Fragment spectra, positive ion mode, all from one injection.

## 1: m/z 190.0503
{"peaks": [[162.0550, 1.000, "C9H8NO2+"], [163.0583, 0.115]]}
Result: Likely formula C10H7NO3 ([M+H]+, ion C10H8NO3+). (p = 0.86). Eluted at 2.0 min.
Possible structures for C10H7NO3 [M+H]+ (probability): Kynurenic acid, O=C(O)c1cc(=O)c2ccccc2[nH]1: 0.13 | other: 0.87

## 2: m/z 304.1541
{"peaks": [[70.0654, 0.158, "C4H8N+"], [72.0810, 0.137, "C4H10N+"], [74.0603, 0.139, "C3H8NO+"], [81.0334, 0.106, "C5H5O+"], [84.0809, 0.192, "C5H10N+"], [86.0965, 0.161, "C5H12N+"], [126.0916, 0.158, "C7H12NO+"], [136.0762, 0.129, "C8H10NO+"], [188.0710, 0.396, "C11H10NO2+"], [205.0973, 0.198], [210.0874, 0.115], [264.0182, 0.332], [275.1151, 0.336, "C15H17NO4+•"], [276.1184, 0.103], [282.0287, 0.186], [286.1071, 0.159], [287.1027, 0.157], [304.1533, 1.000, "C17H22NO4+ (precursor)"]]}
Result: Ion formula probably C17H22NO4+. (p = 0.86). Eluted at 2.0 min.
Possible structures for C17H21NO4 [M+H]+ (probability): Hydromorphinol, CN1CCC23c4c5ccc(O)c4OC2C(O)CCC3(O)C1C5: 0.21 | CC(C)CCOC(=O)Cc1c(O)n(C)c2ccccc2c1=O: 0.03 | other: 0.76

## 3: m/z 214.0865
{"peaks": [[70.0654, 0.095], [72.0810, 0.087], [88.0758, 0.121], [111.0807, 0.058], [151.0756, 0.054], [154.0652, 0.423, "C11H8N+"], [155.0685, 0.059], [168.0808, 1.000, "C12H10N+"], [168.1021, 0.094], [169.0761, 0.674], [169.0849, 0.145], [170.0964, 0.081, "C12H12N+"], [172.0758, 0.062, "C11H10NO+"], [179.0708, 0.061], [196.0761, 0.087, "C13H10NO+"], [196.0971, 0.075], [197.0807, 0.052], [214.0865, 0.284, "C13H12NO2+ (precursor)"]]}
Result: Ion formula probably C13H12NO2+. (p = 0.55). Eluted at 2.1 min.

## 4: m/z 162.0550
{"peaks": [[69.0701, 0.010], [80.9453, 0.014], [84.9597, 0.032], [106.0652, 0.006, "C7H8N+"], [113.9640, 0.005], [114.9564, 0.005], [116.0496, 0.054, "C8H6N+"], [116.9662, 0.020], [116.9720, 0.006], [134.0603, 0.103, "C8H8NO+"], [135.0638, 0.006], [138.0345, 0.005], [138.9863, 0.007], [139.9824, 0.066], [140.0300, 0.005], [144.0446, 0.087, "C9H6NO+"], [145.0479, 0.009], [162.0549, 1.000, "C9H8NO2+ (precursor)"]]}
Result: Likely formula C9H7NO2 ([M+H]+, ion C9H8NO2+). (p = 0.81). Eluted at 2.1 min.
Possible structures for C9H7NO2 [M+H]+ (probability): 2,4-Quinolinediol, Oc1cc(O)c2ccccc2n1: 0.13 | 2,3-dihydroisoquinoline-1,4-dione, O=C1CNC(=O)c2ccccc21: 0.04 | quinoline-2,6-diol, Oc1ccc2nc(O)ccc2c1: 0.03 | 1,2-dihydroisoquinoline-3,4-dione, O=C1NCc2ccccc2C1=O: 0.03 | other: 0.77

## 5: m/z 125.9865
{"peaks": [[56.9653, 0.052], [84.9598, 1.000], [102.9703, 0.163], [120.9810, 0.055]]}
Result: Probably not a sample metabolite as such: calcium adduct ion, CaC3H4NO2+. (p = 0.65). Eluted at 2.1 min.

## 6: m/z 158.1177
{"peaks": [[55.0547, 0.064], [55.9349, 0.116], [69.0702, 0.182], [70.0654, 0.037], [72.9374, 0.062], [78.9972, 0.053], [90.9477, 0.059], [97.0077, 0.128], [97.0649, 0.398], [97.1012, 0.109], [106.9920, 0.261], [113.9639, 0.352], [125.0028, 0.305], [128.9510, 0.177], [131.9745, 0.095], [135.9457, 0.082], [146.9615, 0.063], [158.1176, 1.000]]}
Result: The ion is C8H16NO2+. Eluted at 2.1 min.

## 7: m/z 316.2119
{"peaks": [[62.0604, 0.047, "C2H8NO+"], [72.0810, 0.101, "C4H10N+"], [81.0700, 0.068, "C6H9+"], [84.0809, 0.044, "C5H10N+"], [86.0965, 0.125, "C5H12N+"], [87.0553, 0.052], [102.0914, 1.000, "C5H12NO+"], [103.0947, 0.050], [115.0392, 0.051, "C5H7O3+"], [120.0809, 0.040, "C8H10N+"], [123.1170, 0.222, "C9H15+"], [128.1073, 0.046, "C7H14NO+"], [159.1128, 0.488], [173.1286, 0.212], [187.1082, 0.099], [316.2119, 0.413, "C16H30NO5+ (precursor)"]]}
Result: Likely formula C16H29NO5 ([M+H]+, ion C16H30NO5+). This scan alone may not settle the call. (p = 0.85). Eluted at 2.1 min.
Possible structures for C16H29NO5 [M+H]+ (probability): COC(=O)CCC(=O)OCCN1C(C)(C)CC(O)CC1(C)C: 0.09 | CC1(C)CC(OC(=O)CCCC(=O)O)CC(C)(C)N1CCO (in silico): 0.03 | other: 0.88

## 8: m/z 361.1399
{"peaks": [[70.0654, 0.559, "C4H8N+"], [72.0811, 0.330, "C4H10N+"], [81.0336, 0.124, "C5H5O+"], [84.0807, 0.227, "C5H10N+"], [86.0965, 0.538, "C5H12N+"], [116.0706, 0.108, "C5H10NO2+"], [120.0809, 0.205, "C8H10N+"], [123.0442, 0.121, "C7H7O2+"], [128.1072, 0.288, "C7H14NO+"], [132.1022, 0.109, "C6H14NO2+"], [163.0389, 0.151, "C9H7O3+"], [167.0816, 1.000, "C8H11N2O2+"], [168.1020, 0.246, "C9H14NO2+"], [213.1240, 0.103, "C10H17N2O3+"], [217.1336, 0.123, "C13H17N2O+"], [270.1130, 0.105, "C16H16NO3+"], [287.1386, 0.280, "C16H19N2O3+"], [361.1392, 0.204, "C18H21N2O6+ (precursor)"]]}
Result: Ion formula probably C18H21N2O6+. (p = 0.63). Eluted at 2.1 min.
Possible structures for C18H20N2O6 [M+H]+ (probability): COc1cc(C=CC(=O)OCC2NC(=O)C3CCCN3C2=O)ccc1O (in silico): 0.08 | 3-Methoxytyramine BX, COc1cc(CCN=CC=C2C=C(C(=O)O)NC(C(=O)O)C2)ccc1O: 0.03 | other: 0.89

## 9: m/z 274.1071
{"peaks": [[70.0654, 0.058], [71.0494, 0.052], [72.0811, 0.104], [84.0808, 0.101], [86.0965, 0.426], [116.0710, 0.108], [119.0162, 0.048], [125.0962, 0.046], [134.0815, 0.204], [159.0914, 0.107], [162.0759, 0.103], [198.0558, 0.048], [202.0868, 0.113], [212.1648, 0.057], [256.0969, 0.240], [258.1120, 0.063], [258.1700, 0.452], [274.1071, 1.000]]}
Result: Ion formula probably C15H16NO4+. Eluted at 2.1 min.

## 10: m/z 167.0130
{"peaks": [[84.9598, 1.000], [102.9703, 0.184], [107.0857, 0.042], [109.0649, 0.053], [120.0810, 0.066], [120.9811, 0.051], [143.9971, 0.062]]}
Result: Reads as inorganic or metal-containing ion. (p = 0.80). Eluted at 2.1 min.

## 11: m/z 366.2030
{"peaks": [[70.0654, 0.319, "C4H8N+"], [72.0811, 0.140, "C4H10N+"], [81.0337, 0.085, "C5H5O+"], [84.0809, 0.192, "C5H10N+"], [86.0965, 0.840, "C5H12N+"], [110.0715, 0.088, "C5H8N3+"], [116.0709, 0.096, "C5H10NO2+"], [120.0808, 0.136, "C8H10N+"], [136.0759, 0.090, "C8H10NO+"], [157.1336, 1.000, "C8H17N2O+"], [158.1369, 0.143], [176.0712, 0.074, "C10H10NO2+"], [182.0814, 0.139, "C9H12NO3+"], [185.1288, 0.266, "C9H17N2O2+"], [206.0819, 0.065, "C11H12NO3+"], [233.1652, 0.077, "C14H21N2O+"], [349.1393, 0.070], [366.2034, 0.094, "C18H28N3O5+ (precursor)"]]}
Result: Tentatively Ala-Ile-Tyr, CCC(C)C(NC(=O)C(C)N)C(=O)NC(Cc1ccc(O)cc1)C(=O)O or a related isomer (C18H27N3O5, [M+H]+). Likely class: Polypeptides. (p = 0.52). Eluted at 2.2 min.
Possible structures for C18H27N3O5 [M+H]+ (probability): Ile-Ala-Tyr, CCC(C)C(N)C(=O)NC(C)C(=O)NC(Cc1ccc(O)cc1)C(=O)O: 0.17 | Ala-Ile-Tyr, CCC(C)C(NC(=O)C(C)N)C(=O)NC(Cc1ccc(O)cc1)C(=O)O: 0.10 | Leu-Ala-Tyr, CC(C)CC(N)C(=O)NC(C)C(=O)NC(Cc1ccc(O)cc1)C(=O)O: 0.06 | other: 0.67

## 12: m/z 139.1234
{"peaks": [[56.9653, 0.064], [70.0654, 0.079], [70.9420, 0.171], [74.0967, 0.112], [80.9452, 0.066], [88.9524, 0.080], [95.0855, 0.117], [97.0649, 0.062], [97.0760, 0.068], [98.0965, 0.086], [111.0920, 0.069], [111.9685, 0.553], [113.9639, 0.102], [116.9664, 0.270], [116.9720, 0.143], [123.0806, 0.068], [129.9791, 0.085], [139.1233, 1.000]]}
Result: Ion formula probably C8H15N2+. Possibly formed in the source. Eluted at 2.2 min.

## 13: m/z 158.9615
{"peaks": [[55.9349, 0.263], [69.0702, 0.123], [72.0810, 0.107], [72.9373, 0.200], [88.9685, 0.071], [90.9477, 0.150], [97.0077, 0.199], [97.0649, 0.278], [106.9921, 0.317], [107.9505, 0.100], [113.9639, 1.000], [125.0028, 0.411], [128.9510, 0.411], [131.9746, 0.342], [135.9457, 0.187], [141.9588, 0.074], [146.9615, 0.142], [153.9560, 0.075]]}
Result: Reads as inorganic or metal-containing ion. (p = 0.80). Eluted at 2.2 min.

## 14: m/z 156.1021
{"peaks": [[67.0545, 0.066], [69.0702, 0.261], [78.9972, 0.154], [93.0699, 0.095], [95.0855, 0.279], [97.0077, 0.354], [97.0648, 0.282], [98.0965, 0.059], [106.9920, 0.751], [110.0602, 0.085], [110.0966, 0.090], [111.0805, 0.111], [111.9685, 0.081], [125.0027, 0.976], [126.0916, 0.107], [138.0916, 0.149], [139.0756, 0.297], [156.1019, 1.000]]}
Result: Likely formula C8H13NO2 ([M+H]+, ion C8H14NO2+). Eluted at 2.2 min.

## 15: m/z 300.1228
{"peaks": [[70.0654, 0.075, "C4H8N+"], [72.0810, 0.092, "C4H10N+"], [81.0337, 0.051, "C5H5O+"], [84.0809, 0.072, "C5H10N+"], [86.0965, 0.193, "C5H12N+"], [89.0596, 0.053], [116.0707, 0.044, "C5H10NO2+"], [129.1025, 0.039], [132.1022, 0.030], [133.0862, 0.032], [142.0866, 0.048, "C7H12NO2+"], [150.0914, 0.041, "C9H12NO+"], [184.1082, 0.055], [211.0866, 0.082], [255.1341, 0.036], [282.1125, 0.051, "C17H16NO3+"], [283.1070, 0.124], [300.1229, 1.000, "C17H18NO4+ (precursor)"]]}
Result: Ion formula probably C17H18NO4+. This scan alone may not settle the call. (p = 0.80). Eluted at 2.3 min.

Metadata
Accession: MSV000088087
